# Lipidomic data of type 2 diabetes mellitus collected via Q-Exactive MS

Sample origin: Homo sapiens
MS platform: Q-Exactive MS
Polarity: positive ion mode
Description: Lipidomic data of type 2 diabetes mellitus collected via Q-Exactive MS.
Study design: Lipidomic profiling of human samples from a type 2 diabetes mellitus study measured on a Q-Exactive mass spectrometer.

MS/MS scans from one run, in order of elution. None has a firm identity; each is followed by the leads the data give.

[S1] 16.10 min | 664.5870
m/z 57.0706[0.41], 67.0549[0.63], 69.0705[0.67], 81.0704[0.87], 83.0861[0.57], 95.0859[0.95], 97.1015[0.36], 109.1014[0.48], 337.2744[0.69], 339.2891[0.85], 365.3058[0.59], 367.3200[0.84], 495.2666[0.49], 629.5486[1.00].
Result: The ion is C41H78NO5+. Class: Glycerolipids.
Peak formulas, by exact mass: 365.3058 = C23H41O3+; 339.2891 = C21H39O3+; 337.2744 = C21H37O3+; 109.1014 = C8H13+; 97.1015 = C7H13+; 95.0859 = C7H11+; 83.0861 = C6H11+; 81.0704 = C6H9+; 69.0705 = C5H9+; 67.0549 = C5H7+; 57.0706 = C4H9+

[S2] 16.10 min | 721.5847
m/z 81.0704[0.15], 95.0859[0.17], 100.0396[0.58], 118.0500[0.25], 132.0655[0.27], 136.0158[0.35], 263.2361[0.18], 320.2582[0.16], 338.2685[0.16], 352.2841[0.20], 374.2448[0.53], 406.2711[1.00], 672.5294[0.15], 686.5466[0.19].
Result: Fragments with one fitting formula: 132.0655 C5H10NO3+, 118.0500 C4H8NO3+, 100.0396 C4H6NO2+, 95.0859 C7H11+, 81.0704 C6H9+. Formula: undetermined. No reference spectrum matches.

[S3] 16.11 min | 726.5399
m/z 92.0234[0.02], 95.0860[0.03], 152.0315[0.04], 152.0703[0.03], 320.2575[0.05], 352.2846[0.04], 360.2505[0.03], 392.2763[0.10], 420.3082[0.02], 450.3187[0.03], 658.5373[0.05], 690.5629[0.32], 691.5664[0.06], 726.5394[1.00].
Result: Fragments with one fitting formula: 95.0860 C7H11+. Formula: undetermined. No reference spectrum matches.

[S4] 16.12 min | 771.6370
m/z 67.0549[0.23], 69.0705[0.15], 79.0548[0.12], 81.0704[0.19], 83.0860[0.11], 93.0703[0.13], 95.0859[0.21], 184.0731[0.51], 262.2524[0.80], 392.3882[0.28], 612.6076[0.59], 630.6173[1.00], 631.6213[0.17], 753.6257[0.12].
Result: The ion is C44H88N2O6P+.

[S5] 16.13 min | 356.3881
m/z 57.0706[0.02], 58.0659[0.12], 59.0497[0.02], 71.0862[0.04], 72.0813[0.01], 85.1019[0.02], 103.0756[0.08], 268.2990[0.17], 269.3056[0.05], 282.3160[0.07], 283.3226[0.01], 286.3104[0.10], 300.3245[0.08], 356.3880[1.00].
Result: Ion formula probably C23H50NO+.

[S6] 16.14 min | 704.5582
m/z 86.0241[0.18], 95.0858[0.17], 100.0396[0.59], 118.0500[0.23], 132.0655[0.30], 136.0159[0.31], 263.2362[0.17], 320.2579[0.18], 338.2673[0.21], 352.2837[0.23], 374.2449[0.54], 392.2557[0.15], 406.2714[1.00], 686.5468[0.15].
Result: Fragments with one fitting formula: 132.0655 C5H10NO3+, 118.0500 C4H8NO3+, 100.0396 C4H6NO2+, 95.0858 C7H11+, 86.0241 C3H4NO2+. Formula: undetermined. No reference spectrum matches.

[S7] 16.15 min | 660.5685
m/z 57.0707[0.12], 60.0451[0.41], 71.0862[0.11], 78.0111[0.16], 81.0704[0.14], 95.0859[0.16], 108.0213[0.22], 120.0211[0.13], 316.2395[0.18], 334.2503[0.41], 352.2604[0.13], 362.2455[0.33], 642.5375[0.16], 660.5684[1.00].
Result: Fragments with one fitting formula: 95.0859 C7H11+, 81.0704 C6H9+, 71.0862 C5H11+. Formula: undetermined. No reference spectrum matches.

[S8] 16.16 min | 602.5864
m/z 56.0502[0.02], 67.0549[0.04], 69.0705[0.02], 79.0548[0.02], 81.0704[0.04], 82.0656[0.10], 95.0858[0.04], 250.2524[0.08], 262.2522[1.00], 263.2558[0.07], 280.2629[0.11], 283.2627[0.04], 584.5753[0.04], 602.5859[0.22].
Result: The ion is C40H76NO2+.

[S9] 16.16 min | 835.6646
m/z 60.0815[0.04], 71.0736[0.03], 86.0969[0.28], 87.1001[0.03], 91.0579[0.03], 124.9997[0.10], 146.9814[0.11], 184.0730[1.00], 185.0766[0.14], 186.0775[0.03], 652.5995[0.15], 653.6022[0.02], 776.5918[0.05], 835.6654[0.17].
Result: Ion formula probably C47H93N2NaO6P+.
Peak formulas, by exact mass: 835.6654 = precursor; 86.0969 = C5H12N+

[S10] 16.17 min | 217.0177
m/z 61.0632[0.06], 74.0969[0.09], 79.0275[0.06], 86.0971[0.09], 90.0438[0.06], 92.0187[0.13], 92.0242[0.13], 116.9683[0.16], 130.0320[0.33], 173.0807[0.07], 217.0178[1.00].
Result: Fragments with one fitting formula: 92.0242 C4H2N3+. Formula: undetermined. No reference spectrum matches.

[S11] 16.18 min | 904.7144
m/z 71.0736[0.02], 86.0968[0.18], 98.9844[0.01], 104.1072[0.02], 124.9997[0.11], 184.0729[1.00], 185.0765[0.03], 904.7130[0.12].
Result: Ion C54H99NO7P+, likely [M+H]+ of C54H98NO7P; structure open.
Peak formulas, by exact mass: 904.7130 = precursor; 184.0729 = C5H15NO4P+; 124.9997 = C2H6O4P+; 86.0968 = C5H12N+

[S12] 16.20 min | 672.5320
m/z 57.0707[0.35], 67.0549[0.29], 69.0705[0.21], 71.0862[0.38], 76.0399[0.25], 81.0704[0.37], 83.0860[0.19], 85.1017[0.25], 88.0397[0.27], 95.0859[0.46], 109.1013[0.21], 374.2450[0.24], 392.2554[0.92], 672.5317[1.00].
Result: Fragments with one fitting formula: 109.1013 C8H13+, 95.0859 C7H11+, 88.0397 C3H6NO2+, 85.1017 C6H13+, 83.0860 C6H11+, 81.0704 C6H9+, 76.0399 C2H6NO2+, 71.0862 C5H11+, 69.0705 C5H9+, 67.0549 C5H7+. Formula: undetermined. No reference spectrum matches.

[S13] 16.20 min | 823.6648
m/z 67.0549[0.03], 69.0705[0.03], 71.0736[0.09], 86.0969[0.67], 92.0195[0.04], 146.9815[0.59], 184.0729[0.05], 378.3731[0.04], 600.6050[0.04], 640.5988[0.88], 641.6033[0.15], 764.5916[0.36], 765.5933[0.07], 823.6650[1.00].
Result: The ion is C46H93N2NaO6P+.

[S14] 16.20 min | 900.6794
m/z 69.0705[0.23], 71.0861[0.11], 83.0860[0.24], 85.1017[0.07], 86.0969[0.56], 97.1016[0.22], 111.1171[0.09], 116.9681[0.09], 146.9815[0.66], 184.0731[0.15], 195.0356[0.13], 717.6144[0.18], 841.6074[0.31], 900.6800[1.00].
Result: Precursor loses C3H9N to 841.6074. Fragments with one fitting formula: 111.1171 C8H15+, 97.1016 C7H13+, 86.0969 C5H12N+, 85.1017 C6H13+, 83.0860 C6H11+, 71.0861 C5H11+, 69.0705 C5H9+. Formula: undetermined. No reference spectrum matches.

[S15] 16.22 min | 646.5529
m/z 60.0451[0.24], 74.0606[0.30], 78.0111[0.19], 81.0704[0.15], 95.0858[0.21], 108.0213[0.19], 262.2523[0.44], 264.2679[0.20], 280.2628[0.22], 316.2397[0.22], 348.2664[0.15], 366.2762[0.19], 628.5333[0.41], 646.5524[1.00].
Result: Ion formula probably C39H77KNO3+. This ion alone may not settle the call.
Peak formulas, by exact mass: 646.5524 = precursor; 348.2664 = C20H39KNO+; 108.0213 = C4H7KN+; 95.0858 = C7H11+; 81.0704 = C6H9+; 74.0606 = C3H8NO+; 60.0451 = C2H6NO+

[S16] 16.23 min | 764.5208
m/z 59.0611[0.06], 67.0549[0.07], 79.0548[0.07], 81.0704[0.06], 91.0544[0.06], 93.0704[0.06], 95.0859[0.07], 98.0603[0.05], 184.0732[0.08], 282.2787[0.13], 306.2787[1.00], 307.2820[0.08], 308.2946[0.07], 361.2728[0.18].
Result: Ion formula probably C43H75NO8P+.

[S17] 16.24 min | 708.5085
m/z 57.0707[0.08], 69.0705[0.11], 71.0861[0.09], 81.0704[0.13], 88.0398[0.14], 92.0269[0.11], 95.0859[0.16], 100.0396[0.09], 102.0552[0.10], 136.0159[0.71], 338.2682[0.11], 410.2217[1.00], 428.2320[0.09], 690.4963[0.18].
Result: Fragments with one fitting formula: 102.0552 C4H8NO2+, 100.0396 C4H6NO2+, 95.0859 C7H11+, 88.0398 C3H6NO2+, 81.0704 C6H9+, 71.0861 C5H11+, 69.0705 C5H9+. Formula: undetermined. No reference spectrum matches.

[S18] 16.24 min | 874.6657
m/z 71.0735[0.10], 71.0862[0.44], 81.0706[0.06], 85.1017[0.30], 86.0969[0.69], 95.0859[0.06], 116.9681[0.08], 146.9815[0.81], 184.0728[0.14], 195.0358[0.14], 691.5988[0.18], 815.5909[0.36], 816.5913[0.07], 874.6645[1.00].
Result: Ion formula probably C50H94NNaO7P+.
Peak formulas, by exact mass: 874.6645 = precursor; 146.9815 = C2H5NaO4P+; 95.0859 = C7H11+; 86.0969 = C5H12N+; 85.1017 = C6H13+; 81.0706 = C6H9+; 71.0862 = C5H11+

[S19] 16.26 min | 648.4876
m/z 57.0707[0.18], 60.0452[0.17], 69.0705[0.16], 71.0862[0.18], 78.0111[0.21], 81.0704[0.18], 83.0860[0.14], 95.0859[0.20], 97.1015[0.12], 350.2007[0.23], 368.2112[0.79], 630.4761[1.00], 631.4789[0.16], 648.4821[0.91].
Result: Fragments with one fitting formula: 97.1015 C7H13+, 95.0859 C7H11+, 83.0860 C6H11+, 81.0704 C6H9+, 71.0862 C5H11+, 69.0705 C5H9+. Formula: undetermined. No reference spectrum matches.

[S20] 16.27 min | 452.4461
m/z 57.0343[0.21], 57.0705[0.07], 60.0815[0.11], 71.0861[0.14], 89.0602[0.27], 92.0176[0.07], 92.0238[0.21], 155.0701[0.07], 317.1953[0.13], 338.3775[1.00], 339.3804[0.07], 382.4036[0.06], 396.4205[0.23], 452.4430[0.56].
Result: Fragments with one fitting formula: 89.0602 C4H9O2+, 71.0861 C5H11+, 57.0705 C4H9+. Often a marker: 89.0602 (polyethylene glycol unit); isomers are possible. Formula: undetermined. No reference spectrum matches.

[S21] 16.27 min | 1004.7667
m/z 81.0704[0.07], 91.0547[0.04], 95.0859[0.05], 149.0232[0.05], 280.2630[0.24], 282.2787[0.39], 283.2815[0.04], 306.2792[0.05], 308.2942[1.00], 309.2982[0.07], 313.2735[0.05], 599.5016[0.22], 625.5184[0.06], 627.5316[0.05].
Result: Ion formula probably C59H107NO9P+.

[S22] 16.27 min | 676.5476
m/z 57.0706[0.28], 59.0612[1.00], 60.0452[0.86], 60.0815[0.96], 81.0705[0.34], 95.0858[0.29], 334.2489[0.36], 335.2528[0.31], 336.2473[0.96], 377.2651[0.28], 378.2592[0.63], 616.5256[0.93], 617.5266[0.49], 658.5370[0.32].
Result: The ion is C39H75NNaO6+. This ion alone may not settle the call.

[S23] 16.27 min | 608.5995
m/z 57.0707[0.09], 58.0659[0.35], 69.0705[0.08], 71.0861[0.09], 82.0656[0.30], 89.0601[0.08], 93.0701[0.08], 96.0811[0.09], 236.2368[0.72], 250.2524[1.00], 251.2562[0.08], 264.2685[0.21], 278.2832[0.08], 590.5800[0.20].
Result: The ion is C39H78NO3+.

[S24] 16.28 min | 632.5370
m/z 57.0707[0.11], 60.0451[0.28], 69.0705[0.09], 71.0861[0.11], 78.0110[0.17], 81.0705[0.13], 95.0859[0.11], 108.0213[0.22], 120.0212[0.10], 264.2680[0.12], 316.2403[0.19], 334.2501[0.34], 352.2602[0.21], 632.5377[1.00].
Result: Fragments with one fitting formula: 95.0859 C7H11+, 81.0705 C6H9+, 71.0861 C5H11+, 69.0705 C5H9+. Formula: undetermined. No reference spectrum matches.

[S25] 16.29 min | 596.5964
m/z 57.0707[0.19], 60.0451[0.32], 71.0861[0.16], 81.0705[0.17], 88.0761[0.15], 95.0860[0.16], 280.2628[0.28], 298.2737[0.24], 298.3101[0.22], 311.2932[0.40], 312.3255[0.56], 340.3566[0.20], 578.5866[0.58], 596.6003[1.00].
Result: Lipid Cer 38:0;O2 (C38H77NO3, [M+H]+); chains and positions are not fixed.

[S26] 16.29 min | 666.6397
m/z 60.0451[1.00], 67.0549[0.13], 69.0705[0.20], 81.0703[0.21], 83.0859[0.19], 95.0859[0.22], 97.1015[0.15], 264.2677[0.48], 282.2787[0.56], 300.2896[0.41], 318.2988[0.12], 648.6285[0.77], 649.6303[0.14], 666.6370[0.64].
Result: Fragments with one fitting formula: 97.1015 C7H13+, 95.0859 C7H11+, 83.0859 C6H11+, 81.0703 C6H9+, 69.0705 C5H9+, 67.0549 C5H7+. Formula: undetermined. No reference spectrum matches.

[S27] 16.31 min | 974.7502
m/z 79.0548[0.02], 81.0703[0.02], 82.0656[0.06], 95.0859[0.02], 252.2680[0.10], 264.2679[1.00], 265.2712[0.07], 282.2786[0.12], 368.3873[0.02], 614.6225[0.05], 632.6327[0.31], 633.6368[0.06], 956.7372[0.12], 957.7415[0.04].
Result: The ion is C54H104NO13+.

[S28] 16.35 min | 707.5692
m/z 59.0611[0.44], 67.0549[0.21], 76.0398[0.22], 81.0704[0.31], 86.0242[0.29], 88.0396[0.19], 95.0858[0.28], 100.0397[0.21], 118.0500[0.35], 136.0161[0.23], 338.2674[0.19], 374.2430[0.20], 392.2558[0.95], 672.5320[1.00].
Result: Fragments with one fitting formula: 118.0500 C4H8NO3+, 100.0397 C4H6NO2+, 95.0858 C7H11+, 88.0396 C3H6NO2+, 86.0242 C3H4NO2+, 81.0704 C6H9+, 76.0398 C2H6NO2+, 67.0549 C5H7+. Formula: undetermined. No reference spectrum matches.

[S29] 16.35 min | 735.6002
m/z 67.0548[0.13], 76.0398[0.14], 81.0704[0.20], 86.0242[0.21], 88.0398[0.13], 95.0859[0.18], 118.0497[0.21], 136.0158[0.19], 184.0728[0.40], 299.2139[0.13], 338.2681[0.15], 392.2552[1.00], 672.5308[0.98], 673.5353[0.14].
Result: Fragments with one fitting formula: 118.0497 C4H8NO3+, 95.0859 C7H11+, 88.0398 C3H6NO2+, 86.0242 C3H4NO2+, 81.0704 C6H9+, 76.0398 C2H6NO2+, 67.0548 C5H7+. Formula: undetermined. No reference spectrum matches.
